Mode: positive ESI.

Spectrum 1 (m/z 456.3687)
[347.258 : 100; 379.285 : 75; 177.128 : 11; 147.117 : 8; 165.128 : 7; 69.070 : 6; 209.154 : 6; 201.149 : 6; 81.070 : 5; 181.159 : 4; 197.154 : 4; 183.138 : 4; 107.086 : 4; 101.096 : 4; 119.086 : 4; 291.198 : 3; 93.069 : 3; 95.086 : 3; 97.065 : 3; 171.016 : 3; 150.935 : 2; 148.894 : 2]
Formula candidates: C26H50NO5+ 0.57. Under C26H50NO5+: assigned ions: 379.285 C23H39O4+, 209.154 C13H21O2+, 201.149 C11H21O3+, 197.154 C12H21O2+, 181.159 C12H21O+, 177.128 C12H17O+, 165.128 C11H17O+, 147.117 C11H15+, 81.070 C6H9+, 69.070 C5H9+. It comes off at 12.4 min.

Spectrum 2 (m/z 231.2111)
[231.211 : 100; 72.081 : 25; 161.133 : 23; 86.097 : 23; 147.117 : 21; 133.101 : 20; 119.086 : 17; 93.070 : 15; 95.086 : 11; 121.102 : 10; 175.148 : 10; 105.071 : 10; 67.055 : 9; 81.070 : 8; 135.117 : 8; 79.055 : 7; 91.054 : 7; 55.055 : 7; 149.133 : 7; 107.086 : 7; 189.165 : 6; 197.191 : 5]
Losses from the precursor: C3H6 to 189.165, C4H8 to 175.148. By mass alone: 161.133 C12H17+, 149.133 C11H17+, 147.117 C11H15+, 135.117 C10H15+, 133.101 C10H13+, 121.102 C9H13+, 119.086 C9H11+, 107.086 C8H11+, 105.071 C8H9+, 95.086 C7H11+, 93.070 C7H9+, 91.054 C7H7+, 81.070 C6H9+, 79.055 C6H7+. It comes off at 12.0 min.

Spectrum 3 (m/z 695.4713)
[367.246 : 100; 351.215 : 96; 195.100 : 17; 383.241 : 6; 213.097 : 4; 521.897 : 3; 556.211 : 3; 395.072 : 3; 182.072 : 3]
Formula candidates: C37H68NaO10+ 0.37. It comes off at 10.6 min.

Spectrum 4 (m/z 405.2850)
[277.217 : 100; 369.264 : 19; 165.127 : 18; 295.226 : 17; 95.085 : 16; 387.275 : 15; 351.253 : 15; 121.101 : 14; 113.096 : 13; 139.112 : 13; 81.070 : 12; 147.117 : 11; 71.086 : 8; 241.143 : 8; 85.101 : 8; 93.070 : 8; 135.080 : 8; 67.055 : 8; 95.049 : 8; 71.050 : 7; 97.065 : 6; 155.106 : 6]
Tentatively the lipid MG 18:1;O3 (C21H40O7, [M+H]+). Confidence 0.52. It comes off at 10.0 min.
Peak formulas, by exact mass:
67.055: C5H7+
71.050: C4H7O+
71.086: C5H11+
81.070: C6H9+
85.101: C6H13+
93.070: C7H9+
95.049: C6H7O+
95.085: C7H11+
97.065: C6H9O+
113.096: C7H13O+
121.101: C9H13+
135.080: C9H11O+
139.112: C9H15O+
147.117: C11H15+
155.106: C9H15O2+
165.127: C11H17O+
277.217: C18H29O2+
351.253: C21H35O4+ (loss of 3 H2O)
369.264: C21H37O5+ (loss of 2 H2O)
387.275: C21H39O6+ (loss of H2O)

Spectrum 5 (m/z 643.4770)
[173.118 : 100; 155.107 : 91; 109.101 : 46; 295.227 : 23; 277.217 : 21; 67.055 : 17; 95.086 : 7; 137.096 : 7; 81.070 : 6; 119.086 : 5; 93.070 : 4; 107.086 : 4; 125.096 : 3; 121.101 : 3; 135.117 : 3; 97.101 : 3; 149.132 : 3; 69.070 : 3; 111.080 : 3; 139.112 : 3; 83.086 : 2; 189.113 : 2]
Formula candidates: C36H67O9+ 0.29. By mass alone: 173.118 C9H17O3+, 155.107 C9H15O2+, 137.096 C9H13O+, 109.101 C8H13+, 95.086 C7H11+, 81.070 C6H9+, 67.055 C5H7+. It comes off at 9.8 min.

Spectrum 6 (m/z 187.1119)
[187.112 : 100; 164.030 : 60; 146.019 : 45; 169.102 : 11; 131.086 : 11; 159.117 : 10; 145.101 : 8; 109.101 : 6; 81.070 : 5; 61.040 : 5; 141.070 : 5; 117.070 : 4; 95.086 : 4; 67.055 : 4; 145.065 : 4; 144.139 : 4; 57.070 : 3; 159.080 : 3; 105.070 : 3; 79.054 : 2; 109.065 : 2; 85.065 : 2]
Best ion formula, uncertain: C13H15O+. It comes off at 9.6 min.

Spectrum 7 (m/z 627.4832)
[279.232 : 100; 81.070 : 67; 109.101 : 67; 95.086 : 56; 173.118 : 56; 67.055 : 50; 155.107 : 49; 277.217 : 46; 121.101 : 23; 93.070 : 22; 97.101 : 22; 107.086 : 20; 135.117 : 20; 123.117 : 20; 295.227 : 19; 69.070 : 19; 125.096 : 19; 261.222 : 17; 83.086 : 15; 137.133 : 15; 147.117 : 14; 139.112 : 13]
Formula candidates: C36H67O8+ 0.83. If right, neutral C36H66O8, [M+H]+. Under C36H67O8+: peaks explained: 295.227 C18H31O3+, 279.232 C18H31O2+, 277.217 C18H29O2+, 261.222 C18H29O+, 173.118 C9H17O3+, 155.107 C9H15O2+, 147.117 C11H15+, 139.112 C9H15O+, 137.133 C10H17+, 135.117 C10H15+, 125.096 C8H13O+, 123.117 C9H15+, 121.101 C9H13+, 109.101 C8H13+, 107.086 C8H11+, 97.101 C7H13+, 95.086 C7H11+, 93.070 C7H9+, 83.086 C6H11+, 81.070 C6H9+, 69.070 C5H9+, 67.055 C5H7+. It comes off at 11.3 min.

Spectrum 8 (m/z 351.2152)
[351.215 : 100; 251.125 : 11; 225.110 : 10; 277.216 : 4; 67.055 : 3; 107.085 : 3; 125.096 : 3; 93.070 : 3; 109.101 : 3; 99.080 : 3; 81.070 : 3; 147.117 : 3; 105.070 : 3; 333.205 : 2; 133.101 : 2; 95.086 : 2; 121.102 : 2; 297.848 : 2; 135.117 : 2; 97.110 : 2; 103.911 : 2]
C18H32NaO5+; most likely C18H32O5 as [M+Na]+. No structure assigned. Class: Fatty Acyls. This scan alone may not settle the call. Confidence 0.85. It comes off at 10.4 min.
Peak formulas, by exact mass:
67.055: C5H7+
81.070: C6H9+
93.070: C7H9+
95.086: C7H11+
99.080: C6H11O+
105.070: C8H9+
107.085: C8H11+
109.101: C8H13+
121.102: C9H13+
125.096: C8H13O+
133.101: C10H13+
135.117: C10H15+
147.117: C11H15+
225.110: C10H18NaO4+
251.125: C12H20NaO4+
277.216: C18H29O2+ (loss of H3NaO3)
333.205: C18H30NaO4+ (loss of H2O)
351.215: precursor

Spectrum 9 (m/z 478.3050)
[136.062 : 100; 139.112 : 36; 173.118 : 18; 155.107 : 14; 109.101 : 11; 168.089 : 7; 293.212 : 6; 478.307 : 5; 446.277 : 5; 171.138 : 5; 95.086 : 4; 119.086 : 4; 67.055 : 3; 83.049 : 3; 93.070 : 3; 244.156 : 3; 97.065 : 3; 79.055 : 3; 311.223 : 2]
By mass alone: 173.118 C9H17O3+, 168.089 C6H10N5O+, 155.107 C9H15O2+, 139.112 C9H15O+, 136.062 C5H6N5+, 109.101 C8H13+. It comes off at 9.6 min.

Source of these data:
Organism or sample type: Bacteroides thetaiotaomicron
Acquired on: Q Exactive
This injection: medium: PSB; strain: VPI-5482; method: C18 reverse phase, positive mode, Q Exactive; time: 0 h; treatment: Tomato extract; extract: C18 SPE, methanol-water (1:1)
Project: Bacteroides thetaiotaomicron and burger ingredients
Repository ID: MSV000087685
